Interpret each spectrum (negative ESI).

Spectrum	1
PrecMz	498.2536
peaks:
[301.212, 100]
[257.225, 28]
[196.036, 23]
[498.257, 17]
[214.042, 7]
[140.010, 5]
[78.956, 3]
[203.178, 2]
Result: Tentative composition C23H42NNaO7P-. This ion alone may not settle the call. Estimated probability 0.80.
Peak formulas, by exact mass: 196.036 C3H12NNaO5P-; 498.257 C23H42NNaO7P- precursor

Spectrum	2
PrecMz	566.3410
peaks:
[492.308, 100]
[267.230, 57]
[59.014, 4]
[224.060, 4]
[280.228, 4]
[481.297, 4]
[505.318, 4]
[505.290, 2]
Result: Likely the lipid LPC 17:1 (C25H50NO7P, [M+CH3COO]-). Estimated probability 0.83.
Peak formulas, by exact mass: 59.014 C2H3O2-; 280.228 C17H30NO2-; 481.297 C23H46O8P- (loss of C4H7NO); 492.308 C24H47NO7P- (loss of C3H6O2)

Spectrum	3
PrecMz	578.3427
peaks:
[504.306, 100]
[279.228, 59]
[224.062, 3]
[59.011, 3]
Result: Composition C28H53NO9P-; not identified further.

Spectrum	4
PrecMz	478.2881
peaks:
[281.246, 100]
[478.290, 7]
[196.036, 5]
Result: Composition C23H45NO7P-; not identified further.

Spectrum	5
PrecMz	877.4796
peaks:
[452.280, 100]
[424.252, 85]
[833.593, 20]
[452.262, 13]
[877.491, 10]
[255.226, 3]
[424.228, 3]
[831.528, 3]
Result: Tentatively the lipid PI 38:8 (C47H75O13P, [M-H]-). A better scan would help confirm this. Estimated probability 0.69.

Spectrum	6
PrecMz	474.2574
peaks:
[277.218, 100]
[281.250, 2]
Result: Likely the lipid LPE 18:3 (C23H42NO7P, [M-H]-). A better scan would help confirm this. Estimated probability 0.80.
Peak formulas, by exact mass: 277.218 C18H29O2- (loss of C5H12NO5P)

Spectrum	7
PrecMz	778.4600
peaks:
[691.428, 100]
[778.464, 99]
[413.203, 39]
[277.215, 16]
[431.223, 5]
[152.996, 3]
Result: Tentative composition C42H69NO10P-.

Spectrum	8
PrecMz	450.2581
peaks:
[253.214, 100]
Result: Tentative composition C21H41NO7P-.

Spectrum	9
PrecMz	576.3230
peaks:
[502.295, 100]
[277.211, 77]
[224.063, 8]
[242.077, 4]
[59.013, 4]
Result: Tentatively the lipid LPE 20:0 (C25H52NO7P, [M-H+HCOONa]-). This ion alone may not settle the call. Estimated probability 0.53.

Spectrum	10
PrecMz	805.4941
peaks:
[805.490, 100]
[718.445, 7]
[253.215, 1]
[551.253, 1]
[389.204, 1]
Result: Tentatively the lipid PI 32:2 (C41H75O13P, [M-H]-). Estimated probability 0.53.

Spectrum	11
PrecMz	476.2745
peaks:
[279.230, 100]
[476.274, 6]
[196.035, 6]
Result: Composition C23H43NO7P-; not identified further.

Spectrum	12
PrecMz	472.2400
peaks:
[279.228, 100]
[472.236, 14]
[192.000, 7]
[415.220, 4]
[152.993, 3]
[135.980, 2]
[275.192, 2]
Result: Tentatively the lipid LPE 16:1 (C21H42NO7P, [M+Na-2H]-). This ion alone may not settle the call. Estimated probability 0.63.

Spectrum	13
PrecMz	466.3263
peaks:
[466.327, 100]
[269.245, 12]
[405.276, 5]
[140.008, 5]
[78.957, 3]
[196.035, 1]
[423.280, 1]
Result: Tentative composition C23H49NO6P-. Estimated probability 0.52.
Peak formulas, by exact mass: 405.276 C21H42O5P- (loss of C2H7NO)

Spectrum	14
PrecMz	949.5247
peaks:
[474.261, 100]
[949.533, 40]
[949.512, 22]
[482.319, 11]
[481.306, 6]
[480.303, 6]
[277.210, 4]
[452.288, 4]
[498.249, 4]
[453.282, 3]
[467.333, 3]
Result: Likely the lipid LPE 18:3 (C23H42NO7P, [2M-H]-). This ion alone may not settle the call. Estimated probability 0.76.

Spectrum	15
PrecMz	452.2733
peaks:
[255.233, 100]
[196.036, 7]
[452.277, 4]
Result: Likely the lipid LPE 16:0 (C21H44NO7P, [M-H]-). Estimated probability 0.78.
Peak formulas, by exact mass: 255.233 C16H31O2- (loss of C5H12NO5P); 452.277 C21H43NO7P- precursor

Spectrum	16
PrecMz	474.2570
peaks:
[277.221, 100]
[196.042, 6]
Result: Tentatively the lipid LPE 16:0 (C21H44NO7P, [M+Na-2H]-). This ion alone may not settle the call. Estimated probability 0.67.
Peak formulas, by exact mass: 277.221 C18H29O2- (loss of C3H13NNaO5P)

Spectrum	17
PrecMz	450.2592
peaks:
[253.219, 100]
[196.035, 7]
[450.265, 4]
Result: Tentatively the lipid LPE 16:1 (C21H42NO7P, [M-H]-). Estimated probability 0.64.
Peak formulas, by exact mass: 253.219 C16H29O2- (loss of C5H12NO5P); 450.265 C21H41NO7P- precursor

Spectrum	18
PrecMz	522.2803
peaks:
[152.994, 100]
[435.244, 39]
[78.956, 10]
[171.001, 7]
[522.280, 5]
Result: Composition C24H45NO9P-; not identified further. Some main peaks are unassigned, so the spectrum may be mixed.

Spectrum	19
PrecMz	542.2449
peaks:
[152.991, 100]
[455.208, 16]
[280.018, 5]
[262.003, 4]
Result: Tentatively the lipid LPS 20:5 (C26H42NO9P, [M-H]-). A better scan would help confirm this. Estimated probability 0.68.
